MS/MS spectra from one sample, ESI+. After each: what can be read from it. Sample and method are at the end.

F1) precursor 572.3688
572.3679, 999 C28H56NNaO7P+ precursor
555.4197, 11
513.2964, 344 C25H47NaO7P+ (loss of C3H9N)
367.3202, 110
146.9826, 69 C2H5NaO4P+
-> C28H56NNaO7P+; most likely C28H56NO7P as [M+Na]+. No structure assigned. RT = 2.5 min

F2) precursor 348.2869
348.2877, 999 C20H39NNaO2+ precursor
331.2840, 126
313.2743, 275
257.2458, 19
239.2376, 72 C16H31O+ (loss of C4H8NNaO)
113.0613, 12
95.0870, 9
71.0863, 15 C5H11+
67.0544, 10
57.0709, 8
-> Likely the lipid NAE 18:1 (C20H39NO2, [M+Na]+). This ion alone may not settle the call. RT = 2.6 min

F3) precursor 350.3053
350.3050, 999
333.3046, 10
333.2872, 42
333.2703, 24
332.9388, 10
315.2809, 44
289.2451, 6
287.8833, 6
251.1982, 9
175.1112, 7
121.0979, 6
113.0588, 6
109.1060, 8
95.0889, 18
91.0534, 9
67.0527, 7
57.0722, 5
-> Best ion formula, uncertain: C22H40NO2+. RT = 2.6 min

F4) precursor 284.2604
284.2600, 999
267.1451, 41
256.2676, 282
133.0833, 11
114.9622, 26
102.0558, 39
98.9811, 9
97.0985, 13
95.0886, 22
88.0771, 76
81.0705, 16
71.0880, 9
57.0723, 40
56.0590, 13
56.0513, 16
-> Best ion formula, uncertain: C17H34NO2+. A better scan would help confirm this. RT = 2.6 min

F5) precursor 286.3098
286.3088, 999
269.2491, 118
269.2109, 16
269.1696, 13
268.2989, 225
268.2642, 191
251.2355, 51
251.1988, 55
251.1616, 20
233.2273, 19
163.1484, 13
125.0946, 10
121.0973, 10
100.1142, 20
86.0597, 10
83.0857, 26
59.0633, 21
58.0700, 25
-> A weak lead: SPB 18:0;O, C18H39NO, [M+H]+. RT = 2.6 min

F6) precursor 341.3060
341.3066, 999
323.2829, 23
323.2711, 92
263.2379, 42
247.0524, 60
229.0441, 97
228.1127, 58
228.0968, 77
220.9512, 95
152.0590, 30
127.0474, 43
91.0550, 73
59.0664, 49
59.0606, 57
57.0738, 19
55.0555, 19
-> Small ions: 91.0550 C7H7+, 59.0606 C2H7N2+. Commonly read as 91.0550 (benzyl or tropylium), though other structures fit. RT = 2.6 min

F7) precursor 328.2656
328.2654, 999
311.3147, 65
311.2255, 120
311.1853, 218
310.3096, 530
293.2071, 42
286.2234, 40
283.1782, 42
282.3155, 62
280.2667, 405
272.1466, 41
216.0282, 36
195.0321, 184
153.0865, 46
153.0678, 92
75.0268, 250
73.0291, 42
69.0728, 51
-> Small ions: 73.0291 C3H5O2+. RT = 2.7 min

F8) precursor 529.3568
529.3567, 999 C30H49N4O2S+ precursor
469.1642, 12
408.2936, 313 C24H42NO2S+ (loss of C6H7N3)
335.2198, 26
335.1256, 13
126.0378, 31 C6H8NS+
122.0718, 363 C6H8N3+
-> C30H49N4O2S+; most likely C30H49N4O2S as [M]+. No structure assigned. RT = 2.7 min.
Structure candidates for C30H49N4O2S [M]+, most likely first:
- CCCCCCCCC=CCCCCCCCC(=O)OCCc1sc[n+](Cc2cnc(C)nc2N)c1C (in silico), p=0.14
- not listed, p=0.86

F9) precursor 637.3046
637.3063, 999 C33H51O8P2+ precursor
581.2441, 591 C29H43O8P2+ (loss of C4H8)
525.1803, 178 C25H35O8P2+ (loss of C8H16)
469.1210, 30 C21H27O8P2+ (loss of C12H24)
393.0878, 65 C15H23O8P2+
337.0247, 55
-> Best ion formula, uncertain: C33H51O8P2+. This ion alone may not settle the call. RT = 2.7 min

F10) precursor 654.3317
654.3335, 160 C33H54NO8P2+ precursor
637.3060, 999 C33H51O8P2+ (loss of NH3)
581.2446, 449 C29H43O8P2+ (loss of C4H11N)
525.1827, 138 C25H35O8P2+ (loss of C8H19N)
393.0880, 38
337.0252, 34
-> Tentatively CC(C)(C)c1ccc(OP2(=O)OCC3(CO2)COP(=O)(Oc2ccc(C(C)(C)C)cc2C(C)(C)C)OC3)c(C(C)(C)C)c1 (C33H50O8P2, [M+NH4]+). RT = 2.7 min.
Structure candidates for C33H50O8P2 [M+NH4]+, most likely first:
- CC(C)(C)c1ccc(OP2(=O)OCC3(CO2)COP(=O)(Oc2ccc(C(C)(C)C)cc2C(C)(C)C)OC3)c(C(C)(C)C)c1, p=0.63
- not listed, p=0.37

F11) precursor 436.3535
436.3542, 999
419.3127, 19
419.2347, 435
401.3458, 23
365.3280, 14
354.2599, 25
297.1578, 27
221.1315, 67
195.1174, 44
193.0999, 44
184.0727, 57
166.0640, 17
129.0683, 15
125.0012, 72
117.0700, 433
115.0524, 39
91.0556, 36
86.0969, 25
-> Small ions: 117.0700 C9H9+, 86.0969 C5H12N+. RT = 2.7 min

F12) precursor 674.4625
674.4623, 999 C39H64NO8+ precursor
657.4373, 192 C39H61O8+ (loss of NH3)
639.4144, 67
601.3777, 283 C35H53O8+ (loss of C4H11N)
583.3646, 98
545.3116, 750 C31H45O8+ (loss of C8H19N)
527.3000, 388
489.2491, 361 C27H37O8+ (loss of C12H27N)
471.2382, 262
433.1852, 260 C23H29O8+
415.1757, 291
379.2457, 71
365.2431, 25
354.2581, 28
353.2583, 33
323.1856, 394 C18H27O5+
267.1227, 291 C14H19O5+
163.1138, 26
-> Likely CC(C)(C)c1cc(CCC(=O)OCC(CO)(CO)COC(=O)CCc2cc(C(C)(C)C)c(O)c(C(C)(C)C)c2)cc(C(C)(C)C)c1O (C39H60O8, [M+NH4]+). RT = 2.7 min.
Structure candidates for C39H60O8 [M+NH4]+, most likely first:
- CC(C)(C)c1cc(CCC(=O)OCC(CO)(CO)COC(=O)CCc2cc(C(C)(C)C)c(O)c(C(C)(C)C)c2)cc(C(C)(C)C)c1O, p=0.71
- not listed, p=0.29

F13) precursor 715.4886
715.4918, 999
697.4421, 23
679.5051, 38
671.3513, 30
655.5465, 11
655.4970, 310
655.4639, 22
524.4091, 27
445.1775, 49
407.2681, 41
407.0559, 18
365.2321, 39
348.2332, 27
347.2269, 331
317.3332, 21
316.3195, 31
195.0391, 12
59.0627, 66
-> Composition C41H67N2O8+; not identified further. This ion alone may not settle the call. RT = 2.7 min

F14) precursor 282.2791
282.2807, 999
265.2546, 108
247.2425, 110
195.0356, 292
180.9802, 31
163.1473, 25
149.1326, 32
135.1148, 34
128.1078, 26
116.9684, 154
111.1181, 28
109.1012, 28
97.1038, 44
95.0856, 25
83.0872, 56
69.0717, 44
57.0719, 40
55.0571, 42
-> Best ion formula, uncertain: C18H36NO+. A better scan would help confirm this. RT = 2.8 min

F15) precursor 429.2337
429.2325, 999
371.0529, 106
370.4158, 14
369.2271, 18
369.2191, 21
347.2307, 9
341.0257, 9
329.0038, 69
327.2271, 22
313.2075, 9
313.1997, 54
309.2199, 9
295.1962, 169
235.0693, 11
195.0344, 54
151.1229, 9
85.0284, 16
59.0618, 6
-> Small ions: 151.1229 C9H15N2+, 85.0284 C4H5O2+. RT = 2.8 min

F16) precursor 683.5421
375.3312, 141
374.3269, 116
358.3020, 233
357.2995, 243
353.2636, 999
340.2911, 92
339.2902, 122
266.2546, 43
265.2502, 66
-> Best ion formula, uncertain: C38H76NaO8+. A better scan would help confirm this. RT = 2.9 min

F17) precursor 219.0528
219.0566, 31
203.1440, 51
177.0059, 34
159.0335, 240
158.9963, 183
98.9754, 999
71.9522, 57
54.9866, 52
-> Reads as metal adduct ion. RT = 2.9 min

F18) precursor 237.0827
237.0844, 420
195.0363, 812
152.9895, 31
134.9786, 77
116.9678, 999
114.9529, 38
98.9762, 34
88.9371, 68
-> Probably not a sample metabolite as such: calcium adduct ion, CaC8H21O3S+. RT = 2.9 min

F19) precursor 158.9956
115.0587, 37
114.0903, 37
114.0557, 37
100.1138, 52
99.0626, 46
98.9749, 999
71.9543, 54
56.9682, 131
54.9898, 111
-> Reads as inorganic or metal-containing ion. RT = 3.0 min

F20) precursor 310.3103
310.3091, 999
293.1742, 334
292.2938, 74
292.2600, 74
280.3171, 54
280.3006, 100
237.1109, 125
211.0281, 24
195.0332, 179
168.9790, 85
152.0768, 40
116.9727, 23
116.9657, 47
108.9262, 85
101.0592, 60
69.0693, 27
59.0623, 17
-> Neutral losses: CH2O to 280.3006. Small ions: 69.0693 C5H9+. RT = 3.0 min

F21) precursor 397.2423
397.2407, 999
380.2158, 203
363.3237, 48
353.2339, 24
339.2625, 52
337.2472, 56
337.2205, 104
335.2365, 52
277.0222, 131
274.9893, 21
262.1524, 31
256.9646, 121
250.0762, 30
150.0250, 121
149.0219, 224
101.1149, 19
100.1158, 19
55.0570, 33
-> Neutral losses: NH3 to 380.2158, C2H4O2 to 337.2205. RT = 3.0 min

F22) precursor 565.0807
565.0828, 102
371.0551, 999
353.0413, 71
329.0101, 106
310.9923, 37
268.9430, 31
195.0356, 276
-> Ranked ion formulas (unconfirmed): C16H27N2O16P2+, score 0.15. RT = 3.0 min

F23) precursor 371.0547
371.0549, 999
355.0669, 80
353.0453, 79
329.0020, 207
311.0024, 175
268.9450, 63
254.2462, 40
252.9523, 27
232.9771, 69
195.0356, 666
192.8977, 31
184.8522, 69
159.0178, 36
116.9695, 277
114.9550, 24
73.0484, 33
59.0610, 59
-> Reads as metal adduct ion. A better scan would help confirm this. RT = 3.0 min

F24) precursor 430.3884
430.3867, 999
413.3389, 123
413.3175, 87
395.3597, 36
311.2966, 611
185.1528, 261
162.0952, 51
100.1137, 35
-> Ranked ion formulas (unconfirmed): C25H52NO4+, score 0.65. Under C25H52NO4+: fragment formulas: 311.2966 C20H39O2+, 185.1528 C11H21O2+. RT = 3.0 min

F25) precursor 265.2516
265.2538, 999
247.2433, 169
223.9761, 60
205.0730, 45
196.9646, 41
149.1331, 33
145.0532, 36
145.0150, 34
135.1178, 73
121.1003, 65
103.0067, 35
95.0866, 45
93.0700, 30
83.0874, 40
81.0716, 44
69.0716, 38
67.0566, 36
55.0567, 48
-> Composition C18H33O+; not identified further. Possibly formed in the source. RT = 3.1 min

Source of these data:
Organism: Homo sapiens
Material: cultured liver cells
Strain: Huh-7
Method: positive mode QTOF
Study: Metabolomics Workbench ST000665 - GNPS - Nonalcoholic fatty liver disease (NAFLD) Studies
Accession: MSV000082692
